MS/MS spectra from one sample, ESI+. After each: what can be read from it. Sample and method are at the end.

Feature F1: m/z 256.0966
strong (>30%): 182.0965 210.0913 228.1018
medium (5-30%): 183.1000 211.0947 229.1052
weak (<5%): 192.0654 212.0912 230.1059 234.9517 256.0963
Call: Ion formula probably C15H14NO3+. Eluted at 569 s.
Peaks: 256.0963: C15H14NO3+ (precursor); 228.1018: C14H14NO2+; 210.0913: C14H12NO+; 182.0965: C13H12N+

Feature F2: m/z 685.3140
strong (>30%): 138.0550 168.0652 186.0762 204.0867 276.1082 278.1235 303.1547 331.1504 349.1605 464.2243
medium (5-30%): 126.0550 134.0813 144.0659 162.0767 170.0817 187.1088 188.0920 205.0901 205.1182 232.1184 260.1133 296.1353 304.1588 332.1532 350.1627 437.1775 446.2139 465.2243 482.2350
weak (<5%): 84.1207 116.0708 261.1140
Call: Fragments with one fitting formula: 170.0817 C8H12NO3+, 144.0659 C6H10NO3+, 138.0550 C7H8NO2+, 134.0813 C5H12NO3+, 126.0550 C6H8NO2+. Candidate ion formulas, none certain: C37H46N2NaO9+ 0.08. Eluted at 570 s.

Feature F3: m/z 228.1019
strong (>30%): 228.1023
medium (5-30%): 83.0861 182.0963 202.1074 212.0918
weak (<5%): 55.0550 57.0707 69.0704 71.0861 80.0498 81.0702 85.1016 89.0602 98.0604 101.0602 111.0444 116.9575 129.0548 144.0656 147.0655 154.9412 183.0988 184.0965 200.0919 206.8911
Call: C14H14NO2+; most likely C14H13NO2 as [M+H]+. No structure assigned. Eluted at 571 s.

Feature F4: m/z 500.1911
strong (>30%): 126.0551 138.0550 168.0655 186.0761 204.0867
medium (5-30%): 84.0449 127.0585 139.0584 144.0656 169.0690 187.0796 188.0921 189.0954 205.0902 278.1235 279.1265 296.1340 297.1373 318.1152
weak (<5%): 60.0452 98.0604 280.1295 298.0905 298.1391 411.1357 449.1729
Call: Fragments with one fitting formula: 168.0655 C8H10NO3+, 144.0656 C6H10NO3+, 138.0550 C7H8NO2+, 126.0551 C6H8NO2+, 84.0449 C4H6NO+. Eluted at 574 s.

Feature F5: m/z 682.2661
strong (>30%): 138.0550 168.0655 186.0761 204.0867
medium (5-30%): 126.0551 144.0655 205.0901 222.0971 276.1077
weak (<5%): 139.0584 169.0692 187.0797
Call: Fragments with one fitting formula: 168.0655 C8H10NO3+, 144.0655 C6H10NO3+, 138.0550 C7H8NO2+, 126.0551 C6H8NO2+. Candidate ion formulas, none certain: C35H44N3O7S2+ 0.10. Eluted at 575 s.

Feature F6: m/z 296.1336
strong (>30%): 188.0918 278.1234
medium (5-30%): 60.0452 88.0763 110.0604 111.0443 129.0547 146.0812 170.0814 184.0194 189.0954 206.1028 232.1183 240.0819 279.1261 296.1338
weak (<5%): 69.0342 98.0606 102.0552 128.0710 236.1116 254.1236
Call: Ion formula probably C11H22NO8+. Eluted at 577 s.
Peaks: 296.1338: C11H22NO8+ (precursor); 278.1234: C11H20NO7+; 232.1183: C10H18NO5+; 206.1028: C8H16NO5+; 188.0918: C8H14NO4+; 170.0814: C8H12NO3+; 146.0812: C6H12NO3+; 129.0547: C6H9O3+; 128.0710: C6H10NO2+; 111.0443: C6H7O2+; 110.0604: C6H8NO+; 88.0763: C4H10NO+; 60.0452: C2H6NO+

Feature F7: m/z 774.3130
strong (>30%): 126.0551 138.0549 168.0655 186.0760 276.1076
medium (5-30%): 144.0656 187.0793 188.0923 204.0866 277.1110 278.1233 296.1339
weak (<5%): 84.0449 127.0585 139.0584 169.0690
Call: Fragments with one fitting formula: 168.0655 C8H10NO3+, 144.0656 C6H10NO3+, 138.0549 C7H8NO2+, 126.0551 C6H8NO2+. Eluted at 579 s.

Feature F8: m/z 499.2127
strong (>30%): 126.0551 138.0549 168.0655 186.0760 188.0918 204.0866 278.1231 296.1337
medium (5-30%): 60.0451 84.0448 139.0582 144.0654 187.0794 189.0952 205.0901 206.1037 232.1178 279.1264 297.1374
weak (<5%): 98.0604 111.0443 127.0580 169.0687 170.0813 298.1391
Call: Fragments with one fitting formula: 168.0655 C8H10NO3+, 144.0654 C6H10NO3+, 138.0549 C7H8NO2+, 126.0551 C6H8NO2+, 84.0448 C4H6NO+, 60.0451 C2H6NO+. Eluted at 580 s.

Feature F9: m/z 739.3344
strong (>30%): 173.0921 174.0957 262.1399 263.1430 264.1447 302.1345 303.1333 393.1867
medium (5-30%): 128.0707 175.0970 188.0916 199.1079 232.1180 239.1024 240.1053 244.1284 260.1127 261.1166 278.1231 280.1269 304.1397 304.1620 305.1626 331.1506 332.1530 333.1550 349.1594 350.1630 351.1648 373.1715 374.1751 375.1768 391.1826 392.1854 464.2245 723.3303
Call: Fragments with one fitting formula: 173.0921 C7H13N2O3+, 128.0707 C6H10NO2+. Eluted at 581 s.

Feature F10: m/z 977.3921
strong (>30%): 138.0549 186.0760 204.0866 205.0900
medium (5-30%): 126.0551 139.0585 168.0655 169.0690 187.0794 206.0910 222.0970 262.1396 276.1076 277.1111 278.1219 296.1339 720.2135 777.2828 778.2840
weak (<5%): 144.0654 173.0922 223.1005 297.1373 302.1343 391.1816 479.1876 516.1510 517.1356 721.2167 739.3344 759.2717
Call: Fragments with one fitting formula: 168.0655 C8H10NO3+, 138.0549 C7H8NO2+, 126.0551 C6H8NO2+. Eluted at 582 s.

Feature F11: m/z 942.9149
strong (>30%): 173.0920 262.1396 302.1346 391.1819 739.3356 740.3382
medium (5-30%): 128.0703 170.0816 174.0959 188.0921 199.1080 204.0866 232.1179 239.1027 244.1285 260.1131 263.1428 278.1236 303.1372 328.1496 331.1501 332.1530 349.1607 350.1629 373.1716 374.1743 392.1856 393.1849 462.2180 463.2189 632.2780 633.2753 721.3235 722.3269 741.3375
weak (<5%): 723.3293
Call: Fragments with one fitting formula: 173.0920 C7H13N2O3+, 170.0816 C8H12NO3+. Eluted at 583 s.

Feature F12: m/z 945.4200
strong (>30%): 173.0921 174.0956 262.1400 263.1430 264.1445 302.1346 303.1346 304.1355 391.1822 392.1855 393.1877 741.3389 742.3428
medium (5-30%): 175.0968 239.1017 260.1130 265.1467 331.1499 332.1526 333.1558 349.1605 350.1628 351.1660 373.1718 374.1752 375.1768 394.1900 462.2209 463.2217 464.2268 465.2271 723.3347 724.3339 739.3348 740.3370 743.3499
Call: Fragments with one fitting formula: 173.0921 C7H13N2O3+. Eluted at 588 s.

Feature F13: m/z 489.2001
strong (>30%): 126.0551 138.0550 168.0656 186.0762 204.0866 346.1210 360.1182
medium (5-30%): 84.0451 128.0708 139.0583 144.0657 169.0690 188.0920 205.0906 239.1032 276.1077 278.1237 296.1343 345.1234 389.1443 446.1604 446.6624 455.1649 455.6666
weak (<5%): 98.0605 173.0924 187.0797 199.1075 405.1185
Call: Fragments with one fitting formula: 168.0656 C8H10NO3+, 144.0657 C6H10NO3+, 138.0550 C7H8NO2+, 128.0708 C6H10NO2+, 126.0551 C6H8NO2+, 84.0451 C4H6NO+. Eluted at 588 s.

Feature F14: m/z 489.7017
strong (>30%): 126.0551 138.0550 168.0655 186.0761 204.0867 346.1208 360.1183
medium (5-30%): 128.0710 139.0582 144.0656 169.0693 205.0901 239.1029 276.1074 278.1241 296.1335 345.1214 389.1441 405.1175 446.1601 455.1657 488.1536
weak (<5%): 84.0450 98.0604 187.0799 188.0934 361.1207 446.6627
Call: Fragments with one fitting formula: 168.0655 C8H10NO3+, 144.0656 C6H10NO3+, 138.0550 C7H8NO2+, 128.0710 C6H10NO2+, 126.0551 C6H8NO2+. Eluted at 589 s.

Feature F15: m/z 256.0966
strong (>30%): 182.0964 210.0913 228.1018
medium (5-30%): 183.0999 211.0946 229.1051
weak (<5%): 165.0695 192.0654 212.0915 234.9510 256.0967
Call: Ion formula probably C15H14NO3+. Eluted at 592 s.
Peaks: 256.0967: C15H14NO3+ (precursor); 228.1018: C14H14NO2+; 210.0913: C14H12NO+; 182.0964: C13H12N+

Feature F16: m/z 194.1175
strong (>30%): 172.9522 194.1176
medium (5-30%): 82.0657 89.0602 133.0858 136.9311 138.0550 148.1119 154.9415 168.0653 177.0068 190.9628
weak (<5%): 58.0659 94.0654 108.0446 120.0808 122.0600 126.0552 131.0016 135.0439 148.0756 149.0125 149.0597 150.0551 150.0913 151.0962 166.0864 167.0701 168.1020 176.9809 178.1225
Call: C11H16NO2+; most likely C11H15NO2 as [M+H]+. No structure assigned. Eluted at 596 s.

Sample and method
Organism: Clostridium difficile
Mass spectrometer: UHPLC dionex 3000- qExactive Focus
Time: 6 h exponential growth
Genotype: csfV ΔpgdA ΔpgdB triple mutant
Material: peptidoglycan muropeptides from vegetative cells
Strain: 630Δerm
Medium: sporulation medium
Data set: 2020 LCMS CdifficilePGs deacetylation
MassIVE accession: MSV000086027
